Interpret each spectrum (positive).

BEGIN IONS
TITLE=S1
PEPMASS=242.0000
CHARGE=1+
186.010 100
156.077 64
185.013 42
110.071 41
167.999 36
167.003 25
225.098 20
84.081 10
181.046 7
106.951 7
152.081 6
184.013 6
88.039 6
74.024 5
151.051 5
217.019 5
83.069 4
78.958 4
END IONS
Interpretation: Reads as inorganic or metal-containing ion. This scan alone may not settle the call. RT 0.2 min.

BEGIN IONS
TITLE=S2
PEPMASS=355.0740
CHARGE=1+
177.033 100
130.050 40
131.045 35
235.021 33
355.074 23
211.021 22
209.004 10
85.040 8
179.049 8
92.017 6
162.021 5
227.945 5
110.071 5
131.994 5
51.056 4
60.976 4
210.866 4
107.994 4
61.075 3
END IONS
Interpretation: Likely Cys-Gly disulfide, NC(CSSCC(N)C(=O)NCC(=O)O)C(=O)NCC(=O)O or a close isomer (C10H18N4O6S2, [M+H]+). Class: Carboxylic acids and derivatives. RT 0.4 min.
Peak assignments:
355.074 C10H19N4O6S2+ (precursor)
235.021 C7H11N2O3S2+ (C3H8N2O3 lost)
211.021 C5H11N2O3S2+ (C5H8N2O3 lost)
209.004 C5H9N2O3S2+ (C5H10N2O3 lost)
179.049 C5H11N2O3S+ (C5H8N2O3S lost)
177.033 C5H9N2O3S+ (C5H10N2O3S lost)
162.021 C5H8NO3S+ (C5H11N3O3S lost)
131.045 C4H7N2O3+
130.050 C5H8NO3+
110.071 C5H8N3+
92.017 C2H6NOS+
85.040 C3H5N2O+
Possible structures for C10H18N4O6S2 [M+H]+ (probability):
Cys-Gly disulfide, NC(CSSCC(N)C(=O)NCC(=O)O)C(=O)NCC(=O)O (0.73)
not listed (0.27)

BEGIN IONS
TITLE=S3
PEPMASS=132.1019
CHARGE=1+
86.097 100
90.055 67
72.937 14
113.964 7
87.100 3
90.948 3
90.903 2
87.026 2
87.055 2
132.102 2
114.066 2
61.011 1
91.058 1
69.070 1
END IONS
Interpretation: [M+H]+ of C6H13NO2; a weak lead is Leucine, CC(C)CC(N)C(=O)O or something close to it. Class: Carboxylic acids and derivatives. RT 0.4 min.
Peak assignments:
132.102 C6H14NO2+ (precursor)
90.055 C3H8NO2+ (C3H6 lost)
86.097 C5H12N+ (CH2O2 lost)
Possible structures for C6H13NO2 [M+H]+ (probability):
Leucine, CC(C)CC(N)C(=O)O (0.54)
Isoleucine, CCC(C)C(N)C(=O)O (0.06)
not listed (0.40)

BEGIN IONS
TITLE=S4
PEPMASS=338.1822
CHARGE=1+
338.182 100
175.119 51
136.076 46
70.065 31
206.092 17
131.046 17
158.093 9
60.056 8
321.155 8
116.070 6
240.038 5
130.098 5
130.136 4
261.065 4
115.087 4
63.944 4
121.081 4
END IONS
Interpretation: [M+H]+ of C15H23N5O4; a weak lead is Kyotorphin, N=C(N)NCCCC(NC(=O)C(N)Cc1ccc(O)cc1)C(=O)O or something close to it. RT 0.3 min.
Peak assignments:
338.182 C15H24N5O4+ (precursor)
321.155 C15H21N4O4+ (NH3 lost)
206.092 C10H12N3O2+ (C5H12N2O2 lost)
175.119 C6H15N4O2+ (C9H9NO2 lost)
158.093 C6H12N3O2+ (C9H12N2O2 lost)
136.076 C8H10NO+
131.046 C4H7N2O3+
130.098 C5H12N3O+
116.070 C5H10NO2+
115.087 C5H11N2O+
70.065 C4H8N+
Possible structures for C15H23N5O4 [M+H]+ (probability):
Kyotorphin, N=C(N)NCCCC(NC(=O)C(N)Cc1ccc(O)cc1)C(=O)O (0.60)
Arginyltyrosine, N=C(N)NCCCC(N)C(=O)NC(Cc1ccc(O)cc1)C(=O)O (0.10)
not listed (0.30)

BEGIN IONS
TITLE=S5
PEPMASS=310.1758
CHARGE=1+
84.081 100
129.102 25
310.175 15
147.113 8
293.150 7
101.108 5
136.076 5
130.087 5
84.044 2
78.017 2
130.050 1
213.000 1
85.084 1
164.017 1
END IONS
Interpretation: [M+H]+ of C15H23N3O4; a weak lead is H-Lys-Tyr-OH, NCCCCC(N)C(=O)NC(Cc1ccc(O)cc1)C(=O)O or something close to it. Class: Carboxylic acids and derivatives. RT 0.3 min.
Peak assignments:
310.175 C15H24N3O4+ (precursor)
293.150 C15H21N2O4+ (NH3 lost)
147.113 C6H15N2O2+ (C9H9NO2 lost)
136.076 C8H10NO+ (C7H14N2O3 lost)
130.087 C6H12NO2+ (C9H12N2O2 lost)
129.102 C6H13N2O+ (C9H11NO3 lost)
101.108 C5H13N2+
84.081 C5H10N+
Possible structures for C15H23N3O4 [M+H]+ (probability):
H-Lys-Tyr-OH, NCCCCC(N)C(=O)NC(Cc1ccc(O)cc1)C(=O)O (0.58)
tyrosyllysine, NCCCCC(NC(=O)C(N)Cc1ccc(O)cc1)C(=O)O (0.07)
not listed (0.35)

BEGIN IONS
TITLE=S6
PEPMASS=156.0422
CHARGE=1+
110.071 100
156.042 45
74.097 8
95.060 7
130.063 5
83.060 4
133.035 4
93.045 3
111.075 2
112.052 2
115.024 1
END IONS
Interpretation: Reads as inorganic or metal-containing ion. This scan alone may not settle the call. RT 0.3 min.

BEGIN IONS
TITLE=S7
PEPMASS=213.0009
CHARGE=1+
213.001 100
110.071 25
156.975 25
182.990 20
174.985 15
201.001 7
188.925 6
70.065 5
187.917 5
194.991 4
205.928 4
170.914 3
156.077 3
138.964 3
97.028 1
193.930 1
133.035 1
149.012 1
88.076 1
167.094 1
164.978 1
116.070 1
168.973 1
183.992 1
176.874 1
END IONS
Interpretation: Reads as metal adduct ion. RT 0.3 min.

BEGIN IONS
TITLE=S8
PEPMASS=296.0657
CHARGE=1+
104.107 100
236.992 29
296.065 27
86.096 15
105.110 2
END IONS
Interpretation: [M+K]+ of C8H20NO6P, probably Glycero-3-phosphocholine, C[N+](C)(C)CCOP(=O)([O-])OCC(O)CO. Class: Glycerophospholipids. RT 0.3 min.
Peak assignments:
296.065 C8H20KNO6P+ (precursor)
236.992 C5H11KO6P+ (C3H9N lost)
104.107 C5H14NO+ choline
86.096 C5H12N+
Possible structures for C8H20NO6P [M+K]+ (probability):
Glycero-3-phosphocholine, C[N+](C)(C)CCOP(=O)([O-])OCC(O)CO (0.87)
not listed (0.13)

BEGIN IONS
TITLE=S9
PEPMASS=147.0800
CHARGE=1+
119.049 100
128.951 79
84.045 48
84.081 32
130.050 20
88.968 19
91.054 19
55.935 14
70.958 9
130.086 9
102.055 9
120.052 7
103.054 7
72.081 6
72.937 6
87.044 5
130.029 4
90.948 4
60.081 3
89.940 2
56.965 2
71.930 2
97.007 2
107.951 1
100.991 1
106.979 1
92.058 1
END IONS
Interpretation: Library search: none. No formula scored well. Losses from the precursor: C2H4 to 119.049. Small ions: 103.054 C8H7+, 91.054 C7H7+, 84.081 C5H10N+, 72.081 C4H10N+. Often a marker: 91.054 (benzyl or tropylium), 84.081 (lysine or pipecolate immonium); isomers are possible. RT 0.4 min.

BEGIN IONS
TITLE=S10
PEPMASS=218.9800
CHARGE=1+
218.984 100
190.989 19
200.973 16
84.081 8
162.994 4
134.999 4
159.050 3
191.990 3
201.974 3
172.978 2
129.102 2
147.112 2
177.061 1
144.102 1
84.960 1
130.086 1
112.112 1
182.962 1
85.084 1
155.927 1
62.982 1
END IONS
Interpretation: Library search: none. No formula scored well. RT 0.2 min.

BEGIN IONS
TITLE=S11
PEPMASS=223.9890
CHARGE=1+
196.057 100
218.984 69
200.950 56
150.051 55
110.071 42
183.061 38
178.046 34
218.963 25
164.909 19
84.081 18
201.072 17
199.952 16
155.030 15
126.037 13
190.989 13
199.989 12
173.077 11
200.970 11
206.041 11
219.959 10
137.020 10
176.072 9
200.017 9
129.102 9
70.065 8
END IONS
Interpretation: Reads as inorganic or metal-containing ion. This scan alone may not settle the call. RT 0.2 min.

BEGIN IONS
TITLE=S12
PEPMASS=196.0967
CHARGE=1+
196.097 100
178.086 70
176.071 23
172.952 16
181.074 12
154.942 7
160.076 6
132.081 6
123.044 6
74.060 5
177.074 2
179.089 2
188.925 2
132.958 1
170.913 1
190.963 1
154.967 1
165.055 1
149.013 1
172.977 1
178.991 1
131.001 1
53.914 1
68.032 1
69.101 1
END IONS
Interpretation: Tentatively N-methyl-4,6,7-trihydroxy-1,2,3,4-tetrahydroisoquinoline, CN1Cc2cc(O)c(O)cc2C(O)C1 (C10H13NO3, [M+H]+). RT 0.3 min.
Peak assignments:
196.097 C10H14NO3+ (precursor)
181.074 C9H11NO3+•
178.086 C10H12NO2+ (H2O lost)
160.076 C10H10NO+ (2 H2O lost)
132.081 C9H10N+ (CH2O2 + H2O lost)
123.044 C7H7O2+ (C3H7NO lost)
74.060 C3H8NO+ (C7H6O2 lost)
Possible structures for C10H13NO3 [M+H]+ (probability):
N-methyl-4,6,7-trihydroxy-1,2,3,4-tetrahydroisoquinoline, CN1Cc2cc(O)c(O)cc2C(O)C1 (0.55)
2-methyl-3,4-dihydro-1H-isoquinoline-4,7,8-triol, CN1Cc2c(ccc(O)c2O)C(O)C1 (0.09)
CN1Cc2cc(O)c(O)cc2CC1O (in silico) (0.03)
not listed (0.33)

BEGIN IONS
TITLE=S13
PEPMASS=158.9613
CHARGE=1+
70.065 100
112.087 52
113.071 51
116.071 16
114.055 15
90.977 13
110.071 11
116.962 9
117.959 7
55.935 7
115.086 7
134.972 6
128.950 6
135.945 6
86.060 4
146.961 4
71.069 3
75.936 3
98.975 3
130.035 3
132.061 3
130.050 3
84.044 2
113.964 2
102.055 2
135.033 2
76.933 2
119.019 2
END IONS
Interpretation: Likely iron adduct ion: FeC3H5NO3+. This scan alone may not settle the call. RT 0.2 min.

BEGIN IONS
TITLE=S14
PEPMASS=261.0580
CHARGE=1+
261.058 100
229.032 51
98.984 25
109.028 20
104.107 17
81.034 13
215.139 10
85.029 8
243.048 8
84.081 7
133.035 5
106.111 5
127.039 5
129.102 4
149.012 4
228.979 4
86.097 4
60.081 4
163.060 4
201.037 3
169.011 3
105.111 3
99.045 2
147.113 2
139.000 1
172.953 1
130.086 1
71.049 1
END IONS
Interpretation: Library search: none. No formula scored well. Losses from the precursor: H2O to 243.048, CH4O to 229.032. Small ions: 163.060 C6H11O5+, 109.028 C6H5O2+, 85.029 C4H5O2+, 81.034 C5H5O+, 60.081 C3H10N+. Often a marker: 85.029 (the acylcarnitine marker); isomers are possible. RT 0.3 min.

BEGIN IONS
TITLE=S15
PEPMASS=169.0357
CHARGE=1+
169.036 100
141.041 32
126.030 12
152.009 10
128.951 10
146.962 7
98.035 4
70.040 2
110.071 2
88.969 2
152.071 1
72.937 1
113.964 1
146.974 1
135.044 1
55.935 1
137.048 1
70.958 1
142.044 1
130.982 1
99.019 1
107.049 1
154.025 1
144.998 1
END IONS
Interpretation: [M+H]+ of C5H4N4O3, probably Uric acid, O=c1[nH]c(=O)c2[nH]c(O)nc2[nH]1. Class: Imidazopyrimidines. RT 0.3 min.
Peak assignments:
169.036 C5H5N4O3+ (precursor)
141.041 C4H5N4O2+ (CO lost)
126.030 C4H4N3O2+ (HNCO lost)
98.035 C3H4N3O+ (C2HNO2 lost)
Possible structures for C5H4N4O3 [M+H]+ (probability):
Uric acid, O=c1[nH]c(=O)c2[nH]c(O)nc2[nH]1 (0.87)
2,4-dihydro-1H-pyrazolo[4,3-d]pyrimidine-3,5,7-trione, O=c1[nH]c(=O)c2[nH][nH]c(=O)c2[nH]1 (0.03)
not listed (0.10)

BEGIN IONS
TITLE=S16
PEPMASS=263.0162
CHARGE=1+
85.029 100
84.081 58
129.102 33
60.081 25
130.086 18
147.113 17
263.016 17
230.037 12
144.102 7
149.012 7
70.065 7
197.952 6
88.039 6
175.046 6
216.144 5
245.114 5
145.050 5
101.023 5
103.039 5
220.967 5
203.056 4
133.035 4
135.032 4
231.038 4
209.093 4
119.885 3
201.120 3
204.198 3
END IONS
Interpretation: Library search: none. No formula scored well. Small ions: 101.023 C4H5O3+, 88.039 C3H6NO2+, 85.029 C4H5O2+, 60.081 C3H10N+. Often a marker: 85.029 (the acylcarnitine marker); isomers are possible. RT 0.3 min.

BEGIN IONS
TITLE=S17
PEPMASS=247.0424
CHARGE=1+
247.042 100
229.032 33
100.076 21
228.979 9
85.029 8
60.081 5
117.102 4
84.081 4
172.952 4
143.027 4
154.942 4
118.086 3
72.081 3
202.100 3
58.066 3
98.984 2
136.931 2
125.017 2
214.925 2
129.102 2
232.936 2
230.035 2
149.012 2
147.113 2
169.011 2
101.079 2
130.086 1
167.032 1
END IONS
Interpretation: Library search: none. Tentative formulas, best first: C5H15N2O5S2+, score 0.13. Losses from the precursor: H2O to 229.032. Small ions: 85.029 C4H5O2+. Often a marker: 85.029 (the acylcarnitine marker); isomers are possible. RT 0.3 min.

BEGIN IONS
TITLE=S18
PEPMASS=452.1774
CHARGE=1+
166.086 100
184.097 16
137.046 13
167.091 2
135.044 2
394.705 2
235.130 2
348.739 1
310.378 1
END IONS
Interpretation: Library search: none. No formula scored well. RT 0.4 min.

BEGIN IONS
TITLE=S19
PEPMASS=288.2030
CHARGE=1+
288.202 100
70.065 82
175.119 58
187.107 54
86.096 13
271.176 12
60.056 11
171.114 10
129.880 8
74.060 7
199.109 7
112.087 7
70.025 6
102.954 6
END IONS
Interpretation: [M+H]+ of C12H25N5O3; a weak lead is CCC(C)C(NC(=O)C(N)CCCN=C(N)N)C(=O)O or something close to it. Class: Carboxylic acids and derivatives. RT 0.4 min.
Peak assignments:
288.202 C12H26N5O3+ (precursor)
271.176 C12H23N4O3+ (NH3 lost)
187.107 C8H15N2O3+ (C4H11N3 lost)
175.119 C6H15N4O2+ (C6H11NO lost)
112.087 C5H10N3+ (C7H16N2O3 lost)
86.096 C5H12N+
74.060 C3H8NO+
70.065 C4H8N+

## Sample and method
Sample origin: Mus musculus
Acquired on: Q Exactive
Preparation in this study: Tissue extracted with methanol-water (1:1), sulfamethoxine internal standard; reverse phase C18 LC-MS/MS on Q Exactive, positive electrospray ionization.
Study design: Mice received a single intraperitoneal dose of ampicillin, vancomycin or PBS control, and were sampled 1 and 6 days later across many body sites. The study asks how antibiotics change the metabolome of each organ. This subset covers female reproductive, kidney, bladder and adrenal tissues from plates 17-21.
Material: adrenal gland
Sex: female
Extract: methanol-water (1:1)
Method: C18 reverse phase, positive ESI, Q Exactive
Study: ABX 3D Mouse Plates 17-21
Tags: Antibiotics, mouse models
Accession: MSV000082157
